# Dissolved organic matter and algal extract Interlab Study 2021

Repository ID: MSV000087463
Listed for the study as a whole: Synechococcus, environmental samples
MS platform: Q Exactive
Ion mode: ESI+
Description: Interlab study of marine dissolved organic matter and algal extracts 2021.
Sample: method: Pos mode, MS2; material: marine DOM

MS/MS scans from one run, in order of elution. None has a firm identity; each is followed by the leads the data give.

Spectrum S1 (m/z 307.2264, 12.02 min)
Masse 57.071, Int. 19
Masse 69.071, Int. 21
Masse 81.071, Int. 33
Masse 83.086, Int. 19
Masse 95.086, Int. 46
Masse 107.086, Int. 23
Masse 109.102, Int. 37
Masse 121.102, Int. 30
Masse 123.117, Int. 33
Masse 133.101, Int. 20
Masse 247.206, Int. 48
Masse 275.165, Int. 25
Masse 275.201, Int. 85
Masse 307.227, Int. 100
Losses from the precursor: CH4O to 275.201, C2H4O2 to 247.206. Fragments with one fitting formula: 109.102 C8H13+, 107.086 C8H11+, 95.086 C7H11+, 83.086 C6H11+, 81.071 C6H9+, 69.071 C5H9+, 57.071 C4H9+. No confident formula. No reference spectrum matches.

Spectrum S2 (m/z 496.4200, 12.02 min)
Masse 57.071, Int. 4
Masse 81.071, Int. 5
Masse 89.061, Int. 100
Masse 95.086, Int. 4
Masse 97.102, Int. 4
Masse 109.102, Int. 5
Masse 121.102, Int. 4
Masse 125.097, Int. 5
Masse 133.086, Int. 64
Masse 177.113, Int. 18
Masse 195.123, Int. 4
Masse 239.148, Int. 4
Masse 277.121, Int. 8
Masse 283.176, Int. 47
Fragments with one fitting formula: 109.102 C8H13+, 89.061 C4H9O2+. Possible markers: 89.061 (polyethylene glycol unit). No confident formula. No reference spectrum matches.

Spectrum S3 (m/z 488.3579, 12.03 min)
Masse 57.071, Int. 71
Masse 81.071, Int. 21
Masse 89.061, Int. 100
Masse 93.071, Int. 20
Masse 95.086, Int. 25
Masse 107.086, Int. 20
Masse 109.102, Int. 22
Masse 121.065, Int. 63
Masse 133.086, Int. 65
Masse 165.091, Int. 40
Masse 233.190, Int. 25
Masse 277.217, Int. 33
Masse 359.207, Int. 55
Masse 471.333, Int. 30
Losses from the precursor: NH3 to 471.333. Fragments with one fitting formula: 109.102 C8H13+, 107.086 C8H11+, 95.086 C7H11+, 93.071 C7H9+, 89.061 C4H9O2+, 81.071 C6H9+, 57.071 C4H9+. Possible markers: 89.061 (polyethylene glycol unit). No confident formula. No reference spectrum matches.

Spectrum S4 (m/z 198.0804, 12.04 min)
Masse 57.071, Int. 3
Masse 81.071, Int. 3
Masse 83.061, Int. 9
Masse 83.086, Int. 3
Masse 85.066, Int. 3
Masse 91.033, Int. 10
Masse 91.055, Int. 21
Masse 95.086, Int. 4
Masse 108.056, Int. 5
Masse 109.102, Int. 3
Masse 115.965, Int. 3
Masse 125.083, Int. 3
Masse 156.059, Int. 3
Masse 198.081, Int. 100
Fragments with one fitting formula: 109.102 C8H13+, 108.056 C5H6N3+, 95.086 C7H11+, 91.055 C7H7+, 83.086 C6H11+, 83.061 C4H7N2+, 81.071 C6H9+, 57.071 C4H9+. Possible markers: 91.055 (benzyl or tropylium). No confident formula. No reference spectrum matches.

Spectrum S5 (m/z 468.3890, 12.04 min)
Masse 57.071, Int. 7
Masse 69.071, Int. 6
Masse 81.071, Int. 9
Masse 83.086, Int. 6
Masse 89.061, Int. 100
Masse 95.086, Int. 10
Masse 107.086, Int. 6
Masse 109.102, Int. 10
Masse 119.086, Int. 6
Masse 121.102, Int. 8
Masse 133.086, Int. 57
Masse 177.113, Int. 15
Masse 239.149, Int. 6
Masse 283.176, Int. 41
Best ion formula, uncertain: C31H50NO2+. A better scan would help confirm this.
Fragment ions: m/z 57.071 C4H9+ | m/z 69.071 C5H9+ | m/z 81.071 C6H9+ | m/z 83.086 C6H11+ | m/z 95.086 C7H11+ | m/z 107.086 C8H11+ | m/z 109.102 C8H13+ | m/z 119.086 C9H11+

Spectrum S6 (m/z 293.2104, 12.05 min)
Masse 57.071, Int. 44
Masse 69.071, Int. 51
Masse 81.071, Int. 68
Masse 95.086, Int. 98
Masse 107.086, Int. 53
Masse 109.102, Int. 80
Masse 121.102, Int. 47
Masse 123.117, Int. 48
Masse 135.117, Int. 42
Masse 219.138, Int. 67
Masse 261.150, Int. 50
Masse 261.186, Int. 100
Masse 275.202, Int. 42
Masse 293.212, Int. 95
Best ion formula, uncertain: C16H30NaO3+. Another ion of the same compound would help confirm this.
Fragment ions: m/z 57.071 C4H9+ | m/z 69.071 C5H9+ | m/z 81.071 C6H9+ | m/z 95.086 C7H11+ | m/z 107.086 C8H11+ | m/z 109.102 C8H13+ | m/z 123.117 C9H15+ | m/z 219.138 C12H20NaO2+ loss of C4H10O | m/z 261.186 C15H26NaO2+ loss of CH4O | m/z 275.202 C16H28NaO2+ loss of H2O | m/z 293.212 C16H30NaO3+ (precursor)

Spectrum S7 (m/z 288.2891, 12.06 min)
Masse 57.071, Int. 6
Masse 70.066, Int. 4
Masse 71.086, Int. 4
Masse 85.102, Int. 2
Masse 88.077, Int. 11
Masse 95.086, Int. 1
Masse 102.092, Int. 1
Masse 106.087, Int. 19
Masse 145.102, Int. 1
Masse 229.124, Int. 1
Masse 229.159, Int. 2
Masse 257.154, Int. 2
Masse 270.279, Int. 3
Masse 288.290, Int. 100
Losses from the precursor: H2O to 270.279. Fragments with one fitting formula: 106.087 C4H12NO2+, 88.077 C4H10NO+, 85.102 C6H13+, 71.086 C5H11+, 70.066 C4H8N+, 57.071 C4H9+. Possible markers: 70.066 (proline immonium). No confident formula. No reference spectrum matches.

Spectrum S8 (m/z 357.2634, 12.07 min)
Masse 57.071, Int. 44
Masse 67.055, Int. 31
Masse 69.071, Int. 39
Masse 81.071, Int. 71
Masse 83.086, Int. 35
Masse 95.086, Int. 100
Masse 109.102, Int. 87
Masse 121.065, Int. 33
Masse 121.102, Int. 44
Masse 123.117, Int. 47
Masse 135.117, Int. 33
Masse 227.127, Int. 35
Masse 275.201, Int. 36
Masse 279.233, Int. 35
Fragments with one fitting formula: 109.102 C8H13+, 95.086 C7H11+, 83.086 C6H11+, 81.071 C6H9+, 69.071 C5H9+, 67.055 C5H7+, 57.071 C4H9+. No confident formula. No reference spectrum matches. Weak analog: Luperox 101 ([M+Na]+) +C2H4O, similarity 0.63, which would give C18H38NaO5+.

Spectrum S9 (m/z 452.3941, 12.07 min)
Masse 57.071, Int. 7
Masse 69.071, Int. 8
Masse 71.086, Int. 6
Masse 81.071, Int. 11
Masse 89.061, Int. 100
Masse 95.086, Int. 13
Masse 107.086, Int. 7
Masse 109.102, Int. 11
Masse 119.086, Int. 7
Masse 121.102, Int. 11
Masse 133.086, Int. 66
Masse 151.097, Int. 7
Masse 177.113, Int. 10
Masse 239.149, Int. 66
Fragments with one fitting formula: 119.086 C9H11+, 109.102 C8H13+, 107.086 C8H11+, 95.086 C7H11+, 89.061 C4H9O2+, 81.071 C6H9+, 71.086 C5H11+, 69.071 C5H9+, 57.071 C4H9+. Possible markers: 89.061 (polyethylene glycol unit). No confident formula. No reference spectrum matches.

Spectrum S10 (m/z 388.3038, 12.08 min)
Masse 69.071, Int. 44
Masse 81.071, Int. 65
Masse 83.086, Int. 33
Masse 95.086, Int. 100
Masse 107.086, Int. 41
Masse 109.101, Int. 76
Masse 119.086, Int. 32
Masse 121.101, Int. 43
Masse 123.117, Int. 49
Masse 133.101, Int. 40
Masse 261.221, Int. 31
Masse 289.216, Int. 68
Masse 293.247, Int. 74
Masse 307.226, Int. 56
Fragments with one fitting formula: 95.086 C7H11+, 83.086 C6H11+, 81.071 C6H9+, 69.071 C5H9+. No confident formula. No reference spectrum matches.

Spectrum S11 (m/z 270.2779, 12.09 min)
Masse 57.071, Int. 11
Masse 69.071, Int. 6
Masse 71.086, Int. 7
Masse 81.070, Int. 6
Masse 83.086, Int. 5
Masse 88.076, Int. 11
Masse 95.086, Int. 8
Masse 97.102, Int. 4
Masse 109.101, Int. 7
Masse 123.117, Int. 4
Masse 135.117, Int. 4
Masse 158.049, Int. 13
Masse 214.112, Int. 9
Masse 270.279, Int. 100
Fragments with one fitting formula: 97.102 C7H13+, 88.076 C4H10NO+, 83.086 C6H11+, 69.071 C5H9+, 57.071 C4H9+. No confident formula. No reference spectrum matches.

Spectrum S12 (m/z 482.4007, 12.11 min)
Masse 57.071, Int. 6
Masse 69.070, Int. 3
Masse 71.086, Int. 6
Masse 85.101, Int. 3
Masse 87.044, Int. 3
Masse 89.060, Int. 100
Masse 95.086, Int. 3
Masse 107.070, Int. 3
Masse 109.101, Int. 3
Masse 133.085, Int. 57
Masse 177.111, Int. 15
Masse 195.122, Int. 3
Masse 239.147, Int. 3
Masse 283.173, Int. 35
Fragments with one fitting formula: 71.086 C5H11+, 57.071 C4H9+. No confident formula. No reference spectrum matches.

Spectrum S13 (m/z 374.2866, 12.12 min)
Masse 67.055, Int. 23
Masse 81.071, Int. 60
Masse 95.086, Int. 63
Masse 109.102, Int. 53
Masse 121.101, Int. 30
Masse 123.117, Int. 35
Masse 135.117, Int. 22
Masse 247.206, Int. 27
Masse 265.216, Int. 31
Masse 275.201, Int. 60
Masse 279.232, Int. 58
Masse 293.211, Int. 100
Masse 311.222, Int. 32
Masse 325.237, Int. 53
Fragments with one fitting formula: 109.102 C8H13+, 95.086 C7H11+, 81.071 C6H9+, 67.055 C5H7+. No confident formula. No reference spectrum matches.

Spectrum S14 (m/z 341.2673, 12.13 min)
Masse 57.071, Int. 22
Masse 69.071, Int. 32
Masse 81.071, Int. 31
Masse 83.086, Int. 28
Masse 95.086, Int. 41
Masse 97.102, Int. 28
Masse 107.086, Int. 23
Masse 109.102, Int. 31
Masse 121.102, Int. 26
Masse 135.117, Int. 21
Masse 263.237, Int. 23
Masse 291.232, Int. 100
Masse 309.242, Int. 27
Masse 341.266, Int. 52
Losses from the precursor: CH4O to 309.242. Fragments with one fitting formula: 109.102 C8H13+, 107.086 C8H11+, 97.102 C7H13+, 95.086 C7H11+, 83.086 C6H11+, 81.071 C6H9+, 69.071 C5H9+, 57.071 C4H9+. No confident formula. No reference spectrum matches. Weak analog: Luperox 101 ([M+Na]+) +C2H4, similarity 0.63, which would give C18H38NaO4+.

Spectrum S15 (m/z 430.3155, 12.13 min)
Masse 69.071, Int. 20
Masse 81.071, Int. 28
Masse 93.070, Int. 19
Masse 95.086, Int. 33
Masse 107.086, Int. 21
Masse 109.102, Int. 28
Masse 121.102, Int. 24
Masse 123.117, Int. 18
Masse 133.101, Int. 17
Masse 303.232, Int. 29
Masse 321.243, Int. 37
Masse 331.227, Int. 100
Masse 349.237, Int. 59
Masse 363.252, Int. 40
Fragments with one fitting formula: 109.102 C8H13+, 107.086 C8H11+, 95.086 C7H11+, 93.070 C7H9+, 81.071 C6H9+, 69.071 C5H9+. No confident formula. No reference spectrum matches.

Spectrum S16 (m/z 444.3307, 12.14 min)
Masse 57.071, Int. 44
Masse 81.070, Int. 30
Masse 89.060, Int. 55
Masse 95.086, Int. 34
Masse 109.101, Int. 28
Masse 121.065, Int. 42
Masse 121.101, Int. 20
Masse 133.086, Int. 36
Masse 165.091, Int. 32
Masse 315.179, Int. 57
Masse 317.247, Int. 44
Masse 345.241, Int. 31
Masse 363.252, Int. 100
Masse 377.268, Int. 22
Fragments with one fitting formula: 95.086 C7H11+, 89.060 C4H9O2+, 81.070 C6H9+, 57.071 C4H9+. Possible markers: 89.060 (polyethylene glycol unit). No confident formula. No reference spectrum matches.

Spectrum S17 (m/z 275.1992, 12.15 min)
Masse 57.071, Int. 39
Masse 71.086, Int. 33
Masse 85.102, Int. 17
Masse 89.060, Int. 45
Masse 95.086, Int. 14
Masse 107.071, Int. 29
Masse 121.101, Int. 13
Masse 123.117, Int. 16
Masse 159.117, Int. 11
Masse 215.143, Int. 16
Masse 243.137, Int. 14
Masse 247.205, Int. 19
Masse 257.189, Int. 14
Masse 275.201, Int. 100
Likely formula C16H28O2 ([M+Na]+, ion C16H28NaO2+).
Fragment ions: m/z 57.071 C4H9+ | m/z 71.086 C5H11+ | m/z 85.102 C6H13+ | m/z 95.086 C7H11+ | m/z 215.143 C13H20NaO+ loss of C3H8O | m/z 247.205 C15H28NaO+ loss of CO | m/z 257.189 C16H26NaO+ loss of H2O | m/z 275.201 C16H28NaO2+ (precursor)

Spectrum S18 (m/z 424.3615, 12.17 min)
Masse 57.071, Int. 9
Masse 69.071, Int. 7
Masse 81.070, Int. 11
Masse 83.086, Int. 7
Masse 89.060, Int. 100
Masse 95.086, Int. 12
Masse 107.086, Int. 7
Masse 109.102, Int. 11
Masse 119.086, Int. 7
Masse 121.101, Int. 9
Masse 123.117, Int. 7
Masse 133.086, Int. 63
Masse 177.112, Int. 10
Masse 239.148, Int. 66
Fragments with one fitting formula: 95.086 C7H11+, 89.060 C4H9O2+, 83.086 C6H11+, 81.070 C6H9+, 69.071 C5H9+, 57.071 C4H9+. Possible markers: 89.060 (polyethylene glycol unit). No confident formula. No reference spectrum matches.

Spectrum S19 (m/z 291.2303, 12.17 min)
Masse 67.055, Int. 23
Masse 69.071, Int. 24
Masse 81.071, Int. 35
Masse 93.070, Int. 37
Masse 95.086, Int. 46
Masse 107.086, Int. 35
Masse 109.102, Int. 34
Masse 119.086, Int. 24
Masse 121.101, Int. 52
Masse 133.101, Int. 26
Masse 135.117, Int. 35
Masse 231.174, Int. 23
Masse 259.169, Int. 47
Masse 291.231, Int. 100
Fragments with one fitting formula: 109.102 C8H13+, 95.086 C7H11+, 81.071 C6H9+, 69.071 C5H9+, 67.055 C5H7+. No confident formula. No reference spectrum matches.

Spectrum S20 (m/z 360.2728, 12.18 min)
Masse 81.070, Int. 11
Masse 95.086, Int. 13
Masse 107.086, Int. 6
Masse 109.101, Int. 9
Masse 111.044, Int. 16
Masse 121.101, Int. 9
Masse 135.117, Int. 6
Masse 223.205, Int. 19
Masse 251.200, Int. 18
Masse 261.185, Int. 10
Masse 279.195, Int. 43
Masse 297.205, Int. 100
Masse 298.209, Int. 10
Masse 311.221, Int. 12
Fragments with one fitting formula: 95.086 C7H11+, 81.070 C6H9+. No confident formula. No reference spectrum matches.

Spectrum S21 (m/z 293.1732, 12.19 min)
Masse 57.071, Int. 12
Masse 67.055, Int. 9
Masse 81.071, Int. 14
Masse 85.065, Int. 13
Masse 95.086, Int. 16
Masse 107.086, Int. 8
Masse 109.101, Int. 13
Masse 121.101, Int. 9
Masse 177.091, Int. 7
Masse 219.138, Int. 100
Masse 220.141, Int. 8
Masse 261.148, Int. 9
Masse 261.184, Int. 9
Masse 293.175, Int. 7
Best ion formula, uncertain: C15H26NaO4+. A better scan would help confirm this.
Fragment ions: m/z 57.071 C4H9+ | m/z 67.055 C5H7+ | m/z 81.071 C6H9+ | m/z 85.065 C5H9O+ | m/z 95.086 C7H11+ | m/z 107.086 C8H11+ | m/z 109.101 C8H13+ | m/z 177.091 C9H14NaO2+ | m/z 219.138 C12H20NaO2+ loss of C3H6O2 | m/z 261.148 C14H22NaO3+ loss of CH4O | m/z 293.175 C15H26NaO4+ (precursor)

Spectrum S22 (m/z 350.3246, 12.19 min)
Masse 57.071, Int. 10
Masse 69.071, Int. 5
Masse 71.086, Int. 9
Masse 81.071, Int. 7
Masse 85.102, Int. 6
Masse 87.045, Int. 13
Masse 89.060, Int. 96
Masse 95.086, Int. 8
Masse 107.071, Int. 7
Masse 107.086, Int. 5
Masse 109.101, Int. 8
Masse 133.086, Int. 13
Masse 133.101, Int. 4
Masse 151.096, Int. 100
Fragments with one fitting formula: 95.086 C7H11+, 89.060 C4H9O2+, 87.045 C4H7O2+, 85.102 C6H13+, 81.071 C6H9+, 71.086 C5H11+, 69.071 C5H9+, 57.071 C4H9+. Possible markers: 89.060 (polyethylene glycol unit). No confident formula. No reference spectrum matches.

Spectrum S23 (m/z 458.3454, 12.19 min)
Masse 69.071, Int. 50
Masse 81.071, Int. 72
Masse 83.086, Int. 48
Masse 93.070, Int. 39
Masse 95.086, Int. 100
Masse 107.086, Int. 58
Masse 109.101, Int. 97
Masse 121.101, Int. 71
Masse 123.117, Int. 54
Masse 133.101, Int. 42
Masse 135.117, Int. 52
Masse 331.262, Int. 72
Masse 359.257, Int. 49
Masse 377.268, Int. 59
Fragments with one fitting formula: 95.086 C7H11+, 93.070 C7H9+, 83.086 C6H11+, 81.071 C6H9+, 69.071 C5H9+. No confident formula. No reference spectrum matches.

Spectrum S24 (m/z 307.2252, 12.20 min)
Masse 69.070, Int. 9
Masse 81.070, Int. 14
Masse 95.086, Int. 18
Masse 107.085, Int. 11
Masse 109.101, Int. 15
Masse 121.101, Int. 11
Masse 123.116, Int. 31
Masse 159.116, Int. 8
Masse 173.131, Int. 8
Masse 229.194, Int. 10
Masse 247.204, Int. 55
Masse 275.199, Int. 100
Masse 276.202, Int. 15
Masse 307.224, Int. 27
Losses from the precursor: CH4O to 275.199, C2H4O2 to 247.204. Fragments with one fitting formula: 81.070 C6H9+, 69.070 C5H9+. No confident formula. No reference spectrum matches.

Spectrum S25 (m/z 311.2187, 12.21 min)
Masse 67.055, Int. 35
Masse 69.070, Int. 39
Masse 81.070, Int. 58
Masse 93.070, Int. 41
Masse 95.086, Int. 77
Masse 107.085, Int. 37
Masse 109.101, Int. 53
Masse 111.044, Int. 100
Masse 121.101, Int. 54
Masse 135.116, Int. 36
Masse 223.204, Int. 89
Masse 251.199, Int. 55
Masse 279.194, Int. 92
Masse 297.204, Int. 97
Losses from the precursor: CH4O to 279.194, C2H4O2 to 251.199. Fragments with one fitting formula: 81.070 C6H9+, 69.070 C5H9+, 67.055 C5H7+. No confident formula. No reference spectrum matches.

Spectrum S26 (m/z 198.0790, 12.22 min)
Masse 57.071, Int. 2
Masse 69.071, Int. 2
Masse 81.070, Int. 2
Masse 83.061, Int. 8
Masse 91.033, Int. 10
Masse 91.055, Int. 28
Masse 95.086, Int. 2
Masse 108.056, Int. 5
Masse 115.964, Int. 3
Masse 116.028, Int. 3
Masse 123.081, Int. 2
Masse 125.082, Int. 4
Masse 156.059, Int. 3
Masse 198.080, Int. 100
Fragments with one fitting formula: 95.086 C7H11+, 91.055 C7H7+, 83.061 C4H7N2+, 81.070 C6H9+, 69.071 C5H9+, 57.071 C4H9+. Possible markers: 91.055 (benzyl or tropylium). No confident formula. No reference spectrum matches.

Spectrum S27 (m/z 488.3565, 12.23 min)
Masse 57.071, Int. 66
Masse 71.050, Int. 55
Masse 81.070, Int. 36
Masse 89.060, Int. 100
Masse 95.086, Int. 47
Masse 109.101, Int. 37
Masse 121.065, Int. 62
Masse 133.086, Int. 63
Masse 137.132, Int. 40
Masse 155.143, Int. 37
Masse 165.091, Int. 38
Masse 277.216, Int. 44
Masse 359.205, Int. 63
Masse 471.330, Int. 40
Fragments with one fitting formula: 95.086 C7H11+, 89.060 C4H9O2+, 81.070 C6H9+, 57.071 C4H9+. Possible markers: 89.060 (polyethylene glycol unit). No confident formula. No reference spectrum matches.

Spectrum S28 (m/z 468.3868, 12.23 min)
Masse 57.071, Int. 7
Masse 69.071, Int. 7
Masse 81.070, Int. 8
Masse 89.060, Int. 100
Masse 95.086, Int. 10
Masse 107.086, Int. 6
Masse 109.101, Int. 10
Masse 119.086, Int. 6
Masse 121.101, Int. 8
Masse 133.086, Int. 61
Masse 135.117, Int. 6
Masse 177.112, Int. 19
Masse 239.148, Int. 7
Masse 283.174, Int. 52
The ion is C31H50NO2+. Some main peaks are unassigned, so the spectrum may be mixed.

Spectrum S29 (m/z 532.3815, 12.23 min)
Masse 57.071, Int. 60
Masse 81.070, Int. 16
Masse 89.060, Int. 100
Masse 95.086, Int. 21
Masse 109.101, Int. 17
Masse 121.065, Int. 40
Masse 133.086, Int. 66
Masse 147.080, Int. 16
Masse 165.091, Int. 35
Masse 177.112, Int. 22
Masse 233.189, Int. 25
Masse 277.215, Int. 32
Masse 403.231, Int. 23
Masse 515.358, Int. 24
Losses from the precursor: NH3 to 515.358. Fragments with one fitting formula: 95.086 C7H11+, 89.060 C4H9O2+, 81.070 C6H9+, 57.071 C4H9+. Possible markers: 89.060 (polyethylene glycol unit). No confident formula. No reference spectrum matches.
